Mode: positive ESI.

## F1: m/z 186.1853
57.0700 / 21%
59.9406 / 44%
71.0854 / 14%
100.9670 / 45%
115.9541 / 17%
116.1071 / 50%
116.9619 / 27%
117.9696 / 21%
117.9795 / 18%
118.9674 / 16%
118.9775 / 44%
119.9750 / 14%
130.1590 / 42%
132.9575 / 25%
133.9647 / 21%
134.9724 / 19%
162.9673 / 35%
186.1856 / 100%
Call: Likely formula C11H23NO ([M+H]+, ion C11H24NO+). Elutes at 6.8 min.

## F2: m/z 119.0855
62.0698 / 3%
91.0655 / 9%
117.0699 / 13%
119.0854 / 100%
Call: The ion is C9H11+. Elutes at 6.6 min.

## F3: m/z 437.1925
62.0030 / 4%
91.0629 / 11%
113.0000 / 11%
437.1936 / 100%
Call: Best ion formula, uncertain: C24H30NaO6+. This scan alone may not settle the call. Elutes at 6.6 min.

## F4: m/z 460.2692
69.0335 / 6% (C4H5O+)
83.0491 / 2%
107.0856 / 14% (C8H11+)
119.0856 / 100% (C9H11+)
133.0647 / 2%
135.0804 / 19% (C9H11O+)
281.1376 / 4% (C15H21O5+ loss of C11H17NO)
415.2111 / 8% (C24H31O6+ loss of C2H7N)
Call: Best ion formula, uncertain: C26H38NO6+. This scan alone may not settle the call. Elutes at 6.6 min.

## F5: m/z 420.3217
71.0858 / 3%
83.0603 / 8% (C4H7N2+)
93.0450 / 3%
95.0602 / 6% (C5H7N2+)
110.0713 / 100% (C5H8N3+)
127.0686 / 3%
149.0231 / 3%
156.0769 / 33% (C6H10N3O2+)
376.9201 / 3%
420.3220 / 41% (C24H42N3O3+ (precursor))
Call: A weak lead: FA 18:1 amide of histidine, C24H41N3O3, [M+H]+. Elutes at 6.8 min.

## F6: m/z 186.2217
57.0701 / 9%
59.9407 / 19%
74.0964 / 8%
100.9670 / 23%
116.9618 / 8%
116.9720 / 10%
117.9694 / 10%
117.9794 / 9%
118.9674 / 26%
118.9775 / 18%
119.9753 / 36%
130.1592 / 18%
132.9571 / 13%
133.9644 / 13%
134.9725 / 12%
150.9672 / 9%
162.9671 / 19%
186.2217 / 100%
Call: The ion is C12H28N+. Some main peaks are unassigned, so the spectrum may be mixed. Elutes at 6.8 min.

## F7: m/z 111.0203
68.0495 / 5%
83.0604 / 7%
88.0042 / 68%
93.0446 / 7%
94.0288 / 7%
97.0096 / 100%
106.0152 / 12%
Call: No annotation. Elutes at 6.7 min.

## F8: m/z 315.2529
55.0545 / 14% (C4H7+)
57.0702 / 15% (C4H9+)
67.0545 / 28% (C5H7+)
69.0699 / 36% (C5H9+)
79.0544 / 16% (C6H7+)
81.0696 / 32% (C6H9+)
83.0493 / 12% (C5H7O+)
93.0703 / 18% (C7H9+)
95.0856 / 31% (C7H11+)
97.0651 / 13% (C6H9O+)
97.1015 / 25% (C7H13+)
107.0860 / 11% (C8H11+)
121.1012 / 55% (C9H13+ loss of C9H22O4)
139.1116 / 59% (C9H15O+ loss of C9H20O3)
149.0967 / 12% (C10H13O+ loss of C8H22O3)
203.1277 / 100% (C10H19O4+ loss of C8H16)
259.1901 / 43% (C14H27O4+ loss of C4H8)
279.2317 / 23% (C18H31O2+ loss of 2 H2O)
Call: [M+H]+ of C18H34O4, probably Dibutyl sebacate, CCCCOC(=O)CCCCCCCCC(=O)OCCCC. Likely class: Fatty Acyls. Elutes at 6.7 min.
Candidates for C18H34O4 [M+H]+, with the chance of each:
Dibutyl sebacate, CCCCOC(=O)CCCCCCCCC(=O)OCCCC 89%
not listed 11%

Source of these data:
Species: Mus musculus
Instrument: Q Exactive
Sample metadata: extract: 70% methanol; material: liver
Project: BAAT knockout mouse metabolome
Keywords: Mouse, bile acid, BAAT
